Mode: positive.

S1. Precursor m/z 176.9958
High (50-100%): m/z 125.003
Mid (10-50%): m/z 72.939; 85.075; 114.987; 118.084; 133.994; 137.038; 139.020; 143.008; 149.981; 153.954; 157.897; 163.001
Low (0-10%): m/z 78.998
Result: Neutral losses: H2S to 143.008. tR 19.3 min.

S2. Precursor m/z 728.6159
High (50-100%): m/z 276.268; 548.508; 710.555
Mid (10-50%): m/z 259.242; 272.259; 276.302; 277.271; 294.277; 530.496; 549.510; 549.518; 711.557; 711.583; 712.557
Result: Neutral losses: NH3 to 711.583. tR 15.8 min.

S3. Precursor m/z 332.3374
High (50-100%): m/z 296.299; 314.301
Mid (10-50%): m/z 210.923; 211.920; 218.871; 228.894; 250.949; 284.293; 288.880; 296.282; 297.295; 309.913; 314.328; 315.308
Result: Neutral losses: NH3 to 315.308. tR 12.9 min.

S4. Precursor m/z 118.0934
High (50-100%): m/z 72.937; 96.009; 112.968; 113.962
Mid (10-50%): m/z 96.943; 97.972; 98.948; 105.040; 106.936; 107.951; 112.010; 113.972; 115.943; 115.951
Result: Unassigned. tR 17.5 min.

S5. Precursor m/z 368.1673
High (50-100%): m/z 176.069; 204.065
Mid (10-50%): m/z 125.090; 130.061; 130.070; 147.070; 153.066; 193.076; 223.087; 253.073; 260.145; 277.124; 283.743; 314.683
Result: Tentative formulas, best first: C17H26N3O4S+ (score 0.14, explains 77%). tR 5.7 min.

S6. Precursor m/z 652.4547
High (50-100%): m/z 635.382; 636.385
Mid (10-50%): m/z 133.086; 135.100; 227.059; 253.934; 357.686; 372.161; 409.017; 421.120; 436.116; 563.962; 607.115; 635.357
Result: Fragments with one fitting formula: 135.100 C6H15O3+. tR 8.2 min.

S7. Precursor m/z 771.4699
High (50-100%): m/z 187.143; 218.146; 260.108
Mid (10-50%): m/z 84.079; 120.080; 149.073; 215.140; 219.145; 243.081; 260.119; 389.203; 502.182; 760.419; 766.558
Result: Fragments with one fitting formula: 84.079 C5H10N+. Possible markers: 84.079 (lysine or pipecolate immonium). tR 8.7 min.

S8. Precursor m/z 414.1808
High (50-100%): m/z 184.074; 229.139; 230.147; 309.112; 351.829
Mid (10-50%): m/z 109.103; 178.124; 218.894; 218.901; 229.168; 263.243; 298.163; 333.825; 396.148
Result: Fragments with one fitting formula: 109.103 C8H13+. tR 14.0 min.

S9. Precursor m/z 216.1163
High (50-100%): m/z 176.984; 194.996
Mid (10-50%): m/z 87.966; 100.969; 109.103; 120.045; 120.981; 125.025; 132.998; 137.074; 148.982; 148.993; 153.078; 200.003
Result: Fragments with one fitting formula: 109.103 C8H13+. tR 7.3 min.

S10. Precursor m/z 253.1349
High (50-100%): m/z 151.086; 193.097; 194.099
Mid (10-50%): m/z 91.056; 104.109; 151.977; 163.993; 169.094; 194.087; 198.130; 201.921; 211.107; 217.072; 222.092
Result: Neutral losses: CH5N to 222.092. Fragments with one fitting formula: 104.109 C5H14NO+. Possible markers: 104.109 (choline). tR 7.5 min.

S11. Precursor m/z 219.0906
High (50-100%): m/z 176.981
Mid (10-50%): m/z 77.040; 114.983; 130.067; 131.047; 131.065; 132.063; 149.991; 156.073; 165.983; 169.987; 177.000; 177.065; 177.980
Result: Unassigned. tR 7.9 min.

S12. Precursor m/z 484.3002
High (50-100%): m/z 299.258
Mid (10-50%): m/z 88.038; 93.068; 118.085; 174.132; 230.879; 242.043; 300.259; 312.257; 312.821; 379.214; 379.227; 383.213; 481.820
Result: Fragments with one fitting formula: 118.085 C5H12NO2+, 88.038 C3H6NO2+. tR 13.8 min.

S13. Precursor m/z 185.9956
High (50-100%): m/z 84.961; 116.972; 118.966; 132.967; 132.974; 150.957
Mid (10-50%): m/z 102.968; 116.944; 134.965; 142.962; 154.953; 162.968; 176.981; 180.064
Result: Neutral losses: CH5N to 154.953, H2O + NH3 to 150.957. tR 11.1 min.

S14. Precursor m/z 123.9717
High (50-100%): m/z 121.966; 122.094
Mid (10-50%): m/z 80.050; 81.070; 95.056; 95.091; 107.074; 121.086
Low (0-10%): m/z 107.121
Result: No confident match or formula. tR 16.3 min.

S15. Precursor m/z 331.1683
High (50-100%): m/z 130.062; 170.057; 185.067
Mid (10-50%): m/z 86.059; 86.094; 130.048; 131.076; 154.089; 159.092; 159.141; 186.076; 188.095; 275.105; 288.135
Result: Neutral losses: C4H8 to 275.105. Fragments with one fitting formula: 86.059 C4H8NO+. tR 5.8 min.

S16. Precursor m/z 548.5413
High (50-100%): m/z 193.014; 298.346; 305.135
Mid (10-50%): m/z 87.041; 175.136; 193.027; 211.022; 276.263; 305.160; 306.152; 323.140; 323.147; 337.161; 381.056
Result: Unknown. tR 16.2 min.

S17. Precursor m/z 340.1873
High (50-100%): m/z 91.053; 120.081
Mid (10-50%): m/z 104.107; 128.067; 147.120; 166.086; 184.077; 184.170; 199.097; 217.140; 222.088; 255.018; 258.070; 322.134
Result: Fragments with one fitting formula: 104.107 C5H14NO+. Possible markers: 104.107 (choline). tR 7.7 min.

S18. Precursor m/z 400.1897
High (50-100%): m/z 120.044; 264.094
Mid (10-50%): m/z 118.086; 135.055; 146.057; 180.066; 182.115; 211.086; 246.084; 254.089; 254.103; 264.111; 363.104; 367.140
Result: Fragments with one fitting formula: 118.086 C5H12NO2+. tR 6.1 min.

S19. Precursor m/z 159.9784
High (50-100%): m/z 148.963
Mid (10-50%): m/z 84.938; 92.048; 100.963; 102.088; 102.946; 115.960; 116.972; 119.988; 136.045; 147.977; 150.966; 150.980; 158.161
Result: Neutral losses: HNCO to 116.972. tR 12.3 min.

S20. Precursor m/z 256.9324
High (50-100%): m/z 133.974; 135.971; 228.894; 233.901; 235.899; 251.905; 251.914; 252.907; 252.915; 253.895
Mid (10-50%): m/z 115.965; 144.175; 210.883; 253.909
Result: Ion formula probably C4H9Cl3O4P+. Much of the strong signal is not assigned to this ion. tR 14.5 min.

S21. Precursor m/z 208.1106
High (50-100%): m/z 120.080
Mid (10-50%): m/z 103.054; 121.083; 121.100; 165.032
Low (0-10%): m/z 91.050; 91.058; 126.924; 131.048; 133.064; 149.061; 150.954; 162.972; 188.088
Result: Tentative formulas, best first: C10H14N3O2+ (score 0.24, explains 50%); C8H19NO3P+ (score 0.16, explains 44%). tR 8.1 min.

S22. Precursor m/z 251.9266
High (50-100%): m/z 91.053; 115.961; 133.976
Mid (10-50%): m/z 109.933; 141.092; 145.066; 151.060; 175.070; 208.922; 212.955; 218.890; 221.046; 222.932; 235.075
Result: No confident match or formula. tR 14.1 min.

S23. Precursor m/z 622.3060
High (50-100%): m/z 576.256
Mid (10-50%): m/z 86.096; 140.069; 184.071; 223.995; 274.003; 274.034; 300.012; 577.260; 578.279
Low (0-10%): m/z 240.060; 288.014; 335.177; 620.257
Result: Neutral losses: C2H6O to 576.256. Fragments with one fitting formula: 86.096 C5H12N+. tR 13.5 min.

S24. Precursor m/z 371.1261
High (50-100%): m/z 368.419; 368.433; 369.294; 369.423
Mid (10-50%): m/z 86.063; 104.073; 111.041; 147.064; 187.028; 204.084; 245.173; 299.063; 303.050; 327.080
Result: Fragments with one fitting formula: 104.073 C4H10NO2+. tR 15.5 min.

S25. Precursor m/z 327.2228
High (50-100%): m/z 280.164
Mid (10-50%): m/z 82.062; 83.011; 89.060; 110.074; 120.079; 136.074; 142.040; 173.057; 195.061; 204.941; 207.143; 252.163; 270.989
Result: Fragments with one fitting formula: 89.060 C4H9O2+. Possible markers: 89.060 (polyethylene glycol unit). tR 6.9 min.

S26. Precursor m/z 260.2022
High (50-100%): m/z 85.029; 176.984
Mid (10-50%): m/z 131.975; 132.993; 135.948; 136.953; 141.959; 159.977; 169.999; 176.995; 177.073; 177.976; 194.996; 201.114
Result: No annotation. tR 7.6 min.

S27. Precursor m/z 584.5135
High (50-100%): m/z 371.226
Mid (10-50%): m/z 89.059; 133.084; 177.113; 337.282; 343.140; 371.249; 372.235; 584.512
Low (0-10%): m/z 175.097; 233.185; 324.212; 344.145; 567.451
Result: Fragments with one fitting formula: 89.059 C4H9O2+. tR 15.5 min.

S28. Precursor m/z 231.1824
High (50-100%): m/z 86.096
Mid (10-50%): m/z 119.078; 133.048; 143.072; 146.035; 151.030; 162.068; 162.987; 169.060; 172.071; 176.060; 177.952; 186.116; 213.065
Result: Fragments with one fitting formula: 86.096 C5H12N+. Possible markers: 86.096 (leucine or isoleucine immonium). tR 6.1 min.

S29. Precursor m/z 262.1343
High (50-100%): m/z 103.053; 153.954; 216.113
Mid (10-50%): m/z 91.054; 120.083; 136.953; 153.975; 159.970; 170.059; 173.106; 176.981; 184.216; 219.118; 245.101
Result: Unknown. tR 7.0 min.

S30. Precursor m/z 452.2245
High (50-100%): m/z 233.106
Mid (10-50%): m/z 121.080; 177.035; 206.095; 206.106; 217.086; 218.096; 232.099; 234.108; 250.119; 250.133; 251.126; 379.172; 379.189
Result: Tentative formulas, best first: C22H34N3O5S+ (score 0.08, explains 100%). tR 6.8 min.
